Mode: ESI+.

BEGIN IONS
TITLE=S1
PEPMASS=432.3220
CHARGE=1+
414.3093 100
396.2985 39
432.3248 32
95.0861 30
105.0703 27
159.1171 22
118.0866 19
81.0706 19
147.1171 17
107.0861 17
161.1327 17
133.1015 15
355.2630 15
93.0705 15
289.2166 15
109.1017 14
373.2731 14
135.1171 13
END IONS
Small ions: 161.1327 C12H17+, 159.1171 C12H15+, 147.1171 C11H15+, 135.1171 C10H15+, 133.1015 C10H13+, 118.0866 C5H12NO2+, 109.1017 C8H13+, 107.0861 C8H11+, 105.0703 C8H9+, 95.0861 C7H11+, 93.0705 C7H9+, 81.0706 C6H9+. Formula: undetermined. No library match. Elutes at 411 s.

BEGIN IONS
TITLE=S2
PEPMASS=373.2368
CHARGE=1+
355.2262 100 C21H32NaO3+ loss of H2O
355.2641 73
297.1850 42
373.2373 25 C21H34NaO4+ precursor
159.1170 25 C12H15+
155.0857 15 C12H11+
337.2528 15
173.0963 14 C12H13O+
147.1170 14 C11H15+
161.1326 14 C12H17+
95.0861 14 C7H11+
337.2155 13
183.1170 12 C14H15+ loss of C7H19NaO4
135.1170 11 C10H15+
145.1013 11 C11H13+
81.0705 11 C6H9+
107.0860 11 C8H11+
173.1326 11 C13H17+
END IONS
Best ion formula, uncertain: C21H34NaO4+. (p = 0.50). Elutes at 422 s.
Candidates for C21H34O4 [M+Na]+, with the chance of each: Tetrahydrocorticosterone, CC12CC(O)C3C(CCC4CC(O)CCC43C)C1CCC2C(=O)CO, p=0.38; something else, p=0.62

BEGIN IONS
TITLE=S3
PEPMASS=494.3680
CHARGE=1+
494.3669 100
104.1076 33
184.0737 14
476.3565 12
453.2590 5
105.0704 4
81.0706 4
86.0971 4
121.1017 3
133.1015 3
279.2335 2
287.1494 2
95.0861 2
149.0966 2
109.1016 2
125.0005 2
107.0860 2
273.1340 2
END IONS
Neutral losses: H2O to 476.3565. Small ions: 149.0966 C10H13O+, 133.1015 C10H13+, 121.1017 C9H13+, 109.1016 C8H13+, 107.0860 C8H11+, 105.0704 C8H9+, 104.1076 C5H14NO+, 95.0861 C7H11+, 86.0971 C5H12N+, 81.0706 C6H9+. Formula: undetermined. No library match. Elutes at 420 s.

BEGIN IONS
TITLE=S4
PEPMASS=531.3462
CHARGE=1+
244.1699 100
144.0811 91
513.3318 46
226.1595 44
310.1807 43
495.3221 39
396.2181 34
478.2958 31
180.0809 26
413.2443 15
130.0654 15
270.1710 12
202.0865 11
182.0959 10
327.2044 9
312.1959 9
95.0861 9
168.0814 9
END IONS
Small ions: 144.0811 C10H10N+, 130.0654 C9H8N+, 95.0861 C7H11+. Formula: undetermined. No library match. Elutes at 429 s.

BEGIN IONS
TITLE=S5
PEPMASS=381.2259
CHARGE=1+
381.2243 100 C19H34NaO6+ precursor
319.2244 30 C18H32NaO3+ loss of CH2O3
301.2145 17 C18H30NaO2+ loss of CH4O4
363.2143 16 C19H32NaO5+ loss of H2O
209.0788 9 C9H14NaO4+ loss of C10H20O2
81.0706 6 C6H9+
95.0862 6 C7H11+
109.1017 5 C8H13+
133.1016 4 C10H13+
159.1171 4 C12H15+
363.1763 4
345.2057 3
327.1966 3
363.2568 3
119.0858 3 C9H11+
93.0705 3 C7H9+
145.1016 3 C11H13+
105.0702 3 C8H9+
END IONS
Best ion formula, uncertain: C19H34NaO6+. (p = 0.70). Elutes at 397 s.

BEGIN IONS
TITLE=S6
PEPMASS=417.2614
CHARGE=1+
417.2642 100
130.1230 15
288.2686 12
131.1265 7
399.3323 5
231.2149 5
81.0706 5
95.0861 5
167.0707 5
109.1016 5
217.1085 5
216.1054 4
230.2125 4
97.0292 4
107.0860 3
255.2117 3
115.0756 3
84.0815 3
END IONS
Small ions: 130.1230 C7H16NO+, 115.0756 C6H11O2+, 109.1016 C8H13+, 107.0860 C8H11+, 97.0292 C5H5O2+, 95.0861 C7H11+, 84.0815 C5H10N+, 81.0706 C6H9+. Formula: undetermined. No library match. Elutes at 405 s.

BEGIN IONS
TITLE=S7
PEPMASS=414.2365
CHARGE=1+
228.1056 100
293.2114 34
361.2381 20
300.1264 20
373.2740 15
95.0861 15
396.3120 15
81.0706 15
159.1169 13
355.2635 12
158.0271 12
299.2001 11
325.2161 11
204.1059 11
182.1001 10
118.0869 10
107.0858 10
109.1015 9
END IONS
Small ions: 159.1169 C12H15+, 118.0869 C5H12NO2+, 109.1015 C8H13+, 107.0858 C8H11+, 95.0861 C7H11+, 81.0706 C6H9+. Formula: undetermined. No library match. Elutes at 409 s.

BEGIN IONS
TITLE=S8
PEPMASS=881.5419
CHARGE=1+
355.2636 100 C24H35O2+
373.2742 65 C24H37O3+
391.2847 22
159.1172 21 C12H15+
357.2791 20 C24H37O2+
337.2532 20 C24H33O+
161.1327 9 C12H17+
173.1329 8 C13H17+
133.1014 7 C10H13+
319.2422 7 C24H31+
147.1171 6 C11H15+
105.0704 6 C8H9+
199.1484 6 C15H19+
213.1644 6 C16H21+
145.1015 6 C11H13+
135.1172 5 C10H15+
81.0705 5 C6H9+
149.1326 4
END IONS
Best ion formula, uncertain: C49H78NaO12+. This ion alone may not settle the call. (p = 0.63). Elutes at 416 s.

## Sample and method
Organism: Mus musculus
Mass spectrometer: Q Exactive
Study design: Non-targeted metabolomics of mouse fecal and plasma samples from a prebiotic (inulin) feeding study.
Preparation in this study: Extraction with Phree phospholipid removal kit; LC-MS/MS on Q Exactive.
Run details: extract: Phree phospholipid removal kit; treatment: inulin prebiotic; material: feces
Title: Plasma and Fecal Samples
